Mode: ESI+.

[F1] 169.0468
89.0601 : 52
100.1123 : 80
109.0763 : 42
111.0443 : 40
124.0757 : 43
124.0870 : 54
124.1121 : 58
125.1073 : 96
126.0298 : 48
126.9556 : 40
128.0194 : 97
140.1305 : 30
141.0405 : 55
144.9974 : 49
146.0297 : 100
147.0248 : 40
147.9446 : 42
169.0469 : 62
Ion formula probably C6H10NaO4+. The call may need more than this one scan. Some main peaks are unassigned, so the spectrum may be mixed. Retention 25 s.

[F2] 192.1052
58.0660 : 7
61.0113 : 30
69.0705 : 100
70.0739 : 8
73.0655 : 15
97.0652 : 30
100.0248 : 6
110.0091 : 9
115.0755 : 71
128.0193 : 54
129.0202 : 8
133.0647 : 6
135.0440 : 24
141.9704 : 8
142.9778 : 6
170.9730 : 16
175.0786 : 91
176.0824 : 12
Ion formula probably C8H18NO2S+. The call may need more than this one scan. Estimated probability 0.84. Retention 119 s.
Fragment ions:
  175.0786 C8H15O2S+ (NH3 lost)
  115.0755 C6H11O2+ (C2H7NS lost)
  97.0652 C6H9O+ (C2H9NOS lost)
  73.0655 C4H9O+
  69.0705 C5H9+
  61.0113 C2H5S+
  58.0660 C3H8N+

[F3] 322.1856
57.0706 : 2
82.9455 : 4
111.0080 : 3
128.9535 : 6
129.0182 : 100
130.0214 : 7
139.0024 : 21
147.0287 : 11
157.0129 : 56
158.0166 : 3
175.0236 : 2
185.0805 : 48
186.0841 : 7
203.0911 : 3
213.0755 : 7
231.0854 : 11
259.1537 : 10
Tentatively 1,3-Dibutyl citrate, CCCCOC(=O)CC(O)(CC(=O)OCCCC)C(=O)O or a related isomer (C14H24O7, [M+NH4]+). Estimated probability 0.50. Retention 256 s.
Chance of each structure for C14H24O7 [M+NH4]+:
  1,3-Dibutyl citrate, CCCCOC(=O)CC(O)(CC(=O)OCCCC)C(=O)O: 0.28
  5-butoxy-3-butoxycarbonyl-3-hydroxy-5-oxopentanoic acid, CCCCOC(=O)CC(O)(CC(=O)O)C(=O)OCCCC: 0.09
  other: 0.63
Fragment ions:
  259.1537 C13H23O5+ (CH5NO2 lost)
  157.0129 C6H5O5+
  147.0287 C5H7O5+
  129.0182 C5H5O4+

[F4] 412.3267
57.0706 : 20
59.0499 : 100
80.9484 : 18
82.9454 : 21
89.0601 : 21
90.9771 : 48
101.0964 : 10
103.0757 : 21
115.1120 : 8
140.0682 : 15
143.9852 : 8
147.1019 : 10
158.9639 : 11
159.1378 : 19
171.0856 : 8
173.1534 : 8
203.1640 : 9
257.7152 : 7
Likely formula C20H42O7 ([M+NH4]+, ion C20H46NO7+). Estimated probability 0.81. Retention 262 s.
Fragment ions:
  203.1640 C11H23O3+
  173.1534 C10H21O2+
  159.1378 C9H19O2+
  147.1019 C7H15O3+
  115.1120 C7H15O+
  103.0757 C5H11O2+
  101.0964 C6H13O+
  89.0601 C4H9O2+
  59.0499 C3H7O+
  57.0706 C4H9+

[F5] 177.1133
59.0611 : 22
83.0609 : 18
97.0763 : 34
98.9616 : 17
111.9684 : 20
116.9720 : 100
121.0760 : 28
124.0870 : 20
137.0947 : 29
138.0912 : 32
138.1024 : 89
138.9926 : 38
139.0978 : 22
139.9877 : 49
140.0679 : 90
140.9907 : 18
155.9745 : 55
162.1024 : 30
Ion formula probably C9H13N4+. This scan alone may not settle the call. Some main peaks are unassigned, so the spectrum may be mixed. Retention 496 s.

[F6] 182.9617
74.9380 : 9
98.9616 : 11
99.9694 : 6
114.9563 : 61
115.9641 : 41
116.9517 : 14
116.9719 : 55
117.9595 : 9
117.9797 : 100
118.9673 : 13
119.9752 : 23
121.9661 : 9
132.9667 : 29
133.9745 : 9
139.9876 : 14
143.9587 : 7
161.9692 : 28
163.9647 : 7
Likely inorganic or metal-containing ion. Estimated probability 0.80. Retention 497 s.

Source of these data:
Species: Homo sapiens
MS platform: Q Exactive
Sample: material: blood plasma
Dataset: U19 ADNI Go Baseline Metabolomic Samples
